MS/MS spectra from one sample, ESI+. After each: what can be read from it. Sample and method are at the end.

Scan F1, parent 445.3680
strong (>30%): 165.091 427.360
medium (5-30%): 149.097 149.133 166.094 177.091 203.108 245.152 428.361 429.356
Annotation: Ion formula C29H49O3+; adduct and structure open. This scan alone may not settle the call. Elutes at 451 s.

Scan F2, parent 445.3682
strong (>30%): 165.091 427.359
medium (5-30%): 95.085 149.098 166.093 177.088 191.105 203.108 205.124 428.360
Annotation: Ion formula C29H49O3+; adduct and structure open. This scan alone may not settle the call. Elutes at 452 s.

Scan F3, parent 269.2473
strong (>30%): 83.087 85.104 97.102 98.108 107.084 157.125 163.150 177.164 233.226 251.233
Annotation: Ion formula probably C17H33O2+. Elutes at 453 s.

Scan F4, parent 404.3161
strong (>30%): 120.080 [C8H10N+] 166.086 [C9H12NO2+]
medium (5-30%): 121.084 167.090 404.317 [C25H42NO3+ (precursor)]
Annotation: [M+H]+ of C25H41NO3; probably Phe-C16:0, CCCCCCCCCCCCCCCC(=O)NC(Cc1ccccc1)C(=O)O or a near isomer. Likely class: Carboxylic acids and derivatives. Confidence 0.89. Elutes at 455 s.
Ranked candidates for C25H41NO3 [M+H]+: Phe-C16:0, CCCCCCCCCCCCCCCC(=O)NC(Cc1ccccc1)C(=O)O: 0.89 | none of these: 0.11

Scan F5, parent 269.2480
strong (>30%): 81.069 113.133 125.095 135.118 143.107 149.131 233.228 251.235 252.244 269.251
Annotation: Ion formula probably C17H33O2+. Elutes at 455 s.

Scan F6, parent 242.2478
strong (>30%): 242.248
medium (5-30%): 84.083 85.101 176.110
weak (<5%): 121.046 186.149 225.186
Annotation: Ion formula probably C15H32NO+. This scan alone may not settle the call. Elutes at 457 s.

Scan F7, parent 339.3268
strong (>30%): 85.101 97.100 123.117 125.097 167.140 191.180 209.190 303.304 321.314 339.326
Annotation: Ion formula C22H43O2+; adduct and structure open. Elutes at 457 s.

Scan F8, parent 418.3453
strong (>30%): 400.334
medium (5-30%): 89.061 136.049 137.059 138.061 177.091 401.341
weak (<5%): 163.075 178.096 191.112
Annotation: Formula candidates: C23H49NO3P+ (score 0.12, explains 49%). Precursor loses H2O to 400.334. Elutes at 458 s.

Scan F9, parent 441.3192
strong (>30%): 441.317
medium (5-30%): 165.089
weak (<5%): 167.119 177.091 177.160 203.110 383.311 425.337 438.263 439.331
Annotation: Unassigned. Elutes at 458 s.

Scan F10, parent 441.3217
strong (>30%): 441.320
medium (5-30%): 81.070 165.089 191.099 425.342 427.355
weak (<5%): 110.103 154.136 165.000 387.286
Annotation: Low-mass fragments fit 81.070 C6H9+. Elutes at 459 s.

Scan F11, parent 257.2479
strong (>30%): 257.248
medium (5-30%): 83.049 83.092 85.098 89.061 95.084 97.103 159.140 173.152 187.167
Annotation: Ion formula probably C16H33O2+. Elutes at 459 s.

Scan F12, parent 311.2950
strong (>30%): 247.241 [C18H31+ (C2H8O2 lost)] 265.251 311.295 [C20H39O2+ (precursor)]
medium (5-30%): 83.085 [C6H11+] 97.101 [C7H13+] 109.101 [C8H13+] 121.101 [C9H13+] 135.116 149.132 [C11H17+] 266.256
Annotation: Ion formula C20H39O2+; adduct and structure open. Likely class: Fatty Acyls. Confidence 1.00. Elutes at 460 s.

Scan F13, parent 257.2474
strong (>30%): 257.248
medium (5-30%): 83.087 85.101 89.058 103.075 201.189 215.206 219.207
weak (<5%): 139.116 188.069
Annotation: Ion formula C16H33O2+; adduct and structure open. Elutes at 461 s.

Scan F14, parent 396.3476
strong (>30%): 86.096 [C5H12N+] 132.102 [C6H14NO2+] 396.347 [C24H46NO3+ (precursor)]
medium (5-30%): 133.105 350.341 [C23H44NO+ (CH2O2 lost)]
weak (<5%): 265.254
Annotation: Likely formula C24H45NO3 ([M+H]+, ion C24H46NO3+). Confidence 0.99. Elutes at 463 s.

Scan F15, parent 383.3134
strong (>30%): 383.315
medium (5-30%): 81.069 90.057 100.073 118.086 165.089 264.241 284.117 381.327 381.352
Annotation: Ion formula C21H44NaO4+; adduct and structure open. This ion alone may not settle the call. Elutes at 463 s.

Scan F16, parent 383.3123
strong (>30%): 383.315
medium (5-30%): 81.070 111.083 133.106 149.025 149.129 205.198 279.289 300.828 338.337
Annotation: Ion formula probably C21H44NaO4+. This ion alone may not settle the call. Elutes at 464 s.

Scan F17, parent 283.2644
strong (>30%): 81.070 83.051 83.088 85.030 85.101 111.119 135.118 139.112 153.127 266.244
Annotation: Ion formula C18H35O2+; adduct and structure open. This scan alone may not settle the call. Elutes at 465 s.

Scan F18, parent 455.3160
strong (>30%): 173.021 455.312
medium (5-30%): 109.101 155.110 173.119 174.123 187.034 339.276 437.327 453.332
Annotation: Low-mass fragments fit 174.123 C7H16N3O2+, 109.101 C8H13+. Elutes at 465 s.

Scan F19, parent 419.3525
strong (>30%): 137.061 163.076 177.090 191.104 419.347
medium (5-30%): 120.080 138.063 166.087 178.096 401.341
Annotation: Precursor loses H2O to 401.341. Low-mass fragments fit 120.080 C8H10N+. Possible markers: 120.080 (phenylalanine immonium). Elutes at 466 s.

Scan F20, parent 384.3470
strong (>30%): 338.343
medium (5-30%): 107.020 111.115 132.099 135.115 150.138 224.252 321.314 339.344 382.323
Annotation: Ion formula C23H46NO3+; adduct and structure open. Elutes at 466 s.

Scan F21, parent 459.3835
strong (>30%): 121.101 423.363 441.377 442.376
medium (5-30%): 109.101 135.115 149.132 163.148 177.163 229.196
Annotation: Ion formula C30H51O3+; adduct and structure open. This scan alone may not settle the call. Elutes at 467 s.

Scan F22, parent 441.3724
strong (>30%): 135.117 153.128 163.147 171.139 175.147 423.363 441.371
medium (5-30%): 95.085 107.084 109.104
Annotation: Ion formula C30H49O2+; adduct and structure open. Elutes at 467 s.

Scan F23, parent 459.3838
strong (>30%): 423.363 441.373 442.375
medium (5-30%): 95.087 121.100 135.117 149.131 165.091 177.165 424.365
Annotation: Precursor loses H2O to 441.373, 2 H2O to 423.363. Low-mass fragments fit 135.117 C10H15+. Elutes at 468 s.

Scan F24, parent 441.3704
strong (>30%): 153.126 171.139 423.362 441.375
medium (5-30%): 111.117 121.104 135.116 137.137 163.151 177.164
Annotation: Low-mass fragments fit 111.117 C8H15+. Elutes at 468 s.

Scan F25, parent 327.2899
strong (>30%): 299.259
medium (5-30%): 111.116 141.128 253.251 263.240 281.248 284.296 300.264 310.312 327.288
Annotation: Likely formula C20H38O3 ([M+H]+, ion C20H39O3+). Elutes at 469 s.

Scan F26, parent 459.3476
strong (>30%): 165.091 [C10H13O2+] 413.341 [C28H45O2+ (CH2O2 lost)] 441.335 [C29H45O3+ (H2O lost)] 459.348 [C29H47O4+ (precursor)]
medium (5-30%): 166.093 205.124 414.344 423.364 441.369 442.345 [C29H46O3+•]
Annotation: Likely formula C29H46O4 ([M+H]+, ion C29H47O4+). Likely class: Prenol lipids. Confidence 0.85. Elutes at 470 s.

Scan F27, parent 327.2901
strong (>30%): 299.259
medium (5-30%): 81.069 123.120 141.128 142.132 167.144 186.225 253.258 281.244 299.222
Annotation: Ion formula probably C20H39O3+. Elutes at 470 s.

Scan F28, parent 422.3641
strong (>30%): 86.096 [C5H12N+] 132.102 [C6H14NO2+]
medium (5-30%): 133.104 136.076 [C8H10NO+] 167.068 177.166 187.149 [C14H19+] 376.359 405.348 422.364 [C26H48NO3+ (precursor)]
Annotation: Ion formula probably C26H48NO3+. Likely class: Carboxylic acids and derivatives. Confidence 0.85. Elutes at 470 s.

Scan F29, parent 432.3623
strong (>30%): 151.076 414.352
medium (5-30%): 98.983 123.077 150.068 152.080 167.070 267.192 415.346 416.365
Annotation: Precursor loses H2O to 414.352. Low-mass fragments fit 151.076 C9H11O2+. Elutes at 472 s.

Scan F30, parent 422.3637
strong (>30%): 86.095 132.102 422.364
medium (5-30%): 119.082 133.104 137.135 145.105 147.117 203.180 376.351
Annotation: Likely formula C26H47NO3 ([M+H]+, ion C26H48NO3+). Elutes at 473 s.

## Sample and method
Organism or sample type: Homo sapiens
Mass spectrometer: maXis
Study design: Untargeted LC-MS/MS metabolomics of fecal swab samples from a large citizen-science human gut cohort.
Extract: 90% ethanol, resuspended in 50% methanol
Clinical group: unhealthy (not otherwise specified)
Material: feces
Dataset: AmericanGut3K dataset
Repository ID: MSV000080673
